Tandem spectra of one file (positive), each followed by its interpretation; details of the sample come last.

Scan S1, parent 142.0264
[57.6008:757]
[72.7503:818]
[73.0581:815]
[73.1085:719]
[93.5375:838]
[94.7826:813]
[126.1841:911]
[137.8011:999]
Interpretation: Composition C2H9NO4P+; not identified further. A better scan would help confirm this. Some main peaks are unassigned, so the spectrum may be mixed. Retention time: 781 s. Collision energy 30.

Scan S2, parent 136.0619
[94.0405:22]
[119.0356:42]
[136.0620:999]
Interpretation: Composition C5H6N5+; not identified further. Retention time: 782 s. Collision energy 30.
Peaks: 136.0620: C5H6N5+ (precursor); 119.0356: C5H3N4+ (NH3 lost); 94.0405: C4H4N3+ (CH2N2 lost)

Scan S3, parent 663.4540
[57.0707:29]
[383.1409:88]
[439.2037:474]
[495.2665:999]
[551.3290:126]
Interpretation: [M+H]+ of C42H63O4P; probably Tris(2,4-di-tert-butylphenyl)phosphate, CC(C)(C)c1ccc(OP(=O)(Oc2ccc(C(C)(C)C)cc2C(C)(C)C)Oc2ccc(C(C)(C)C)cc2C(C)(C)C)c(C(C)(C)C)c1 or a near isomer. Retention time: 783 s. Collision energy 30.
Peaks: 551.3290: C34H48O4P+; 495.2665: C30H40O4P+; 439.2037: C26H32O4P+; 383.1409: C22H24O4P+
Candidates for C42H63O4P [M+H]+, with the chance of each: Tris(2,4-di-tert-butylphenyl)phosphate, CC(C)(C)c1ccc(OP(=O)(Oc2ccc(C(C)(C)C)cc2C(C)(C)C)Oc2ccc(C(C)(C)C)cc2C(C)(C)C)c(C(C)(C)C)c1 (0.43); tris(3,5-ditert-butylphenyl) phosphate, CC(C)(C)c1cc(OP(=O)(Oc2cc(C(C)(C)C)cc(C(C)(C)C)c2)Oc2cc(C(C)(C)C)cc(C(C)(C)C)c2)cc(C(C)(C)C)c1 (0.03); something else (0.54)

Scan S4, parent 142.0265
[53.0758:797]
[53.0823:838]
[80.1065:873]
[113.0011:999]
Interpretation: Tentative composition C2H9NO4P+. Some main peaks are unassigned, so the spectrum may be mixed. Retention time: 785 s. Collision energy 30.

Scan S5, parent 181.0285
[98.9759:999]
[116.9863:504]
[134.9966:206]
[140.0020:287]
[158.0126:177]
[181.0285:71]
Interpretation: Likely calcium adduct ion: CaC6H9N2O2+. Retention time: 793 s. Collision energy 30.

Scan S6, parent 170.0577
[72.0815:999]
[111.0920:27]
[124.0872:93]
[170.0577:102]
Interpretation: [M+H]+ of C4H12NO4P, probably Demanyl phosphate, CN(C)CCOP(=O)(O)O. Retention time: 794 s. Collision energy 30.
Peaks: 170.0577: C4H13NO4P+ (precursor); 72.0815: C4H10N+ (*CCN(C)C)
Candidates for C4H12NO4P [M+H]+, with the chance of each: Demanyl phosphate, CN(C)CCOP(=O)(O)O (0.80); something else (0.20)

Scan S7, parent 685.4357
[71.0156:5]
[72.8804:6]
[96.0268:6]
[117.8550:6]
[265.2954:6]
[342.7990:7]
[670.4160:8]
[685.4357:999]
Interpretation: Composition C42H63NaO4P+; not identified further. This ion alone may not settle the call. Retention time: 797 s. Collision energy 30.

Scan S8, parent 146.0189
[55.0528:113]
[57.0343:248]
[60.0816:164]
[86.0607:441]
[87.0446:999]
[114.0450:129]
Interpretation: No formula scored well. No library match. The spectrum may be mixed. Retention time: 799 s. Collision energy 30.

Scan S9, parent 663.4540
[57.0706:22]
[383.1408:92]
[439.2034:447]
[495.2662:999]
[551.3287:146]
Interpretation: [M+H]+ of C42H63O4P; probably Tris(2,4-di-tert-butylphenyl)phosphate, CC(C)(C)c1ccc(OP(=O)(Oc2ccc(C(C)(C)C)cc2C(C)(C)C)Oc2ccc(C(C)(C)C)cc2C(C)(C)C)c(C(C)(C)C)c1 or a near isomer. Retention time: 806 s. Collision energy 30.
Peaks: 551.3287: C34H48O4P+; 495.2662: C30H40O4P+; 439.2034: C26H32O4P+; 383.1408: C22H24O4P+
Candidates for C42H63O4P [M+H]+, with the chance of each: Tris(2,4-di-tert-butylphenyl)phosphate, CC(C)(C)c1ccc(OP(=O)(Oc2ccc(C(C)(C)C)cc2C(C)(C)C)Oc2ccc(C(C)(C)C)cc2C(C)(C)C)c(C(C)(C)C)c1 (0.43); tris(3,5-ditert-butylphenyl) phosphate, CC(C)(C)c1cc(OP(=O)(Oc2cc(C(C)(C)C)cc(C(C)(C)C)c2)Oc2cc(C(C)(C)C)cc(C(C)(C)C)c2)cc(C(C)(C)C)c1 (0.03); something else (0.54)

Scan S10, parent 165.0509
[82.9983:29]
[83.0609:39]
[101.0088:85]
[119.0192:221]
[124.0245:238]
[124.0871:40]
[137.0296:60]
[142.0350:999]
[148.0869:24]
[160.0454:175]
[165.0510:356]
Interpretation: Likely magnesium adduct ion: MgC6H9N2O2+. Retention time: 809 s. Collision energy 30.

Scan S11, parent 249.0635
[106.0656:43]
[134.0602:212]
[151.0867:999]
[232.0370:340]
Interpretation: [M+H]+ of C8H13N2O5P, probably pyridoxamine phosphate, Cc1ncc(COP(=O)(O)O)c(CN)c1O. Retention time: 810 s. Collision energy 30.
Peaks: 232.0370: C8H11NO5P+ (NH3 lost); 151.0867: C8H11N2O+ (*Cc1cnc(C)c(O)c1CN); 134.0602: C8H8NO+; 106.0656: C7H8N+
Candidates for C8H13N2O5P [M+H]+, with the chance of each: pyridoxamine phosphate, Cc1ncc(COP(=O)(O)O)c(CN)c1O (0.77); something else (0.23)

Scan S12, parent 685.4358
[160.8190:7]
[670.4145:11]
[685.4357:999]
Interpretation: [M+Na]+ of C42H63O4P, probably Tris(2,4-di-tert-butylphenyl)phosphate, CC(C)(C)c1ccc(OP(=O)(Oc2ccc(C(C)(C)C)cc2C(C)(C)C)Oc2ccc(C(C)(C)C)cc2C(C)(C)C)c(C(C)(C)C)c1. This ion alone may not settle the call. Retention time: 811 s. Collision energy 30.
Peaks: 685.4357: C42H63NaO4P+ (precursor); 670.4145: C41H60NaO4P+•

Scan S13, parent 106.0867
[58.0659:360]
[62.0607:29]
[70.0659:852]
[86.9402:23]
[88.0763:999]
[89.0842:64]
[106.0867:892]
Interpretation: Tentatively Diethanolamine, OCCNCCO (C4H11NO2, [M+H]+). Retention time: 814 s. Collision energy 30.
Peaks: 106.0867: C4H12NO2+ (precursor); 88.0763: C4H10NO+ (H2O lost); 70.0659: C4H8N+ (2 H2O lost); 58.0659: C3H8N+ (CH4O2 lost)
Candidates for C4H11NO2 [M+H]+, with the chance of each: Diethanolamine, OCCNCCO (0.62); something else (0.38)

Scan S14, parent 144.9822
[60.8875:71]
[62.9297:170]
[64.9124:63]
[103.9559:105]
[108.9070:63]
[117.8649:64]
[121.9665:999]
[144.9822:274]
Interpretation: Reads as inorganic or metal-containing ion. Retention time: 817 s. Collision energy 30.

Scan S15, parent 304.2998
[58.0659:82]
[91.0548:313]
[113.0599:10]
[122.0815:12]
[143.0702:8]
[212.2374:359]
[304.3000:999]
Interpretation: Tentatively Benzododecinium, CCCCCCCCCCCC[N+](C)(C)Cc1ccccc1 or a related isomer (C21H38N, [M]+). Retention time: 819 s. Collision energy 30.
Peaks: 304.3000: C21H38N+ (precursor); 212.2374: C14H30N+ (C7H8 lost); 91.0548: C7H7+; 58.0659: C3H8N+
Candidates for C21H38N [M]+, with the chance of each: Benzododecinium, CCCCCCCCCCCC[N+](C)(C)Cc1ccccc1 (0.52); something else (0.48)

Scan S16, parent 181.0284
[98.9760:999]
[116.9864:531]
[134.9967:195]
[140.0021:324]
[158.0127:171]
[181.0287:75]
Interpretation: Likely calcium adduct ion: CaC6H9N2O2+. Retention time: 823 s. Collision energy 30.

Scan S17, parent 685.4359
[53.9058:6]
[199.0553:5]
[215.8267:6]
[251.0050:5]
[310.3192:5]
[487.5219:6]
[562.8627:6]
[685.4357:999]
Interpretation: Composition C42H63NaO4P+; not identified further. This ion alone may not settle the call. Retention time: 835 s. Collision energy 30.

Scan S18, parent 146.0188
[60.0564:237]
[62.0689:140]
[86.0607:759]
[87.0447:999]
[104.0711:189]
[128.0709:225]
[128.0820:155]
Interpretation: No formula scored well. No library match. The spectrum may be mixed. Retention time: 839 s. Collision energy 30.

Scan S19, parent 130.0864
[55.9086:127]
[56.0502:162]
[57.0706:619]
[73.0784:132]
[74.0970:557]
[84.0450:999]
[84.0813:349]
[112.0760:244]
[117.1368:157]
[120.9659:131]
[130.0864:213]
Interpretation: Likely formula C6H11NO2 ([M+H]+, ion C6H12NO2+). The spectrum may be mixed. Retention time: 841 s. Collision energy 30.
Peaks: 130.0864: C6H12NO2+ (precursor); 112.0760: C6H10NO+ (H2O lost); 84.0813: C5H10N+ (CH2O2 lost); 84.0450: C4H6NO+ (C2H6O lost); 74.0970: C4H12N+ (C2O2 lost); 57.0706: C4H9+ (C2H3NO2 lost); 56.0502: C3H6N+ (C3H6O2 lost)

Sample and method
Sample origin: Mus musculus
Acquired on: Thermo Q Exactive HF-X Orbitrap
Sample: material: Liver; method: HILIC positive mode; treatment: fed (control); genotype: wild type; extract: acetonitrile/methanol/water 4/4/2; chromatography: HILIC; Merck ZIC-HILIC (2.1x100 mm, 3.5 μm)
Data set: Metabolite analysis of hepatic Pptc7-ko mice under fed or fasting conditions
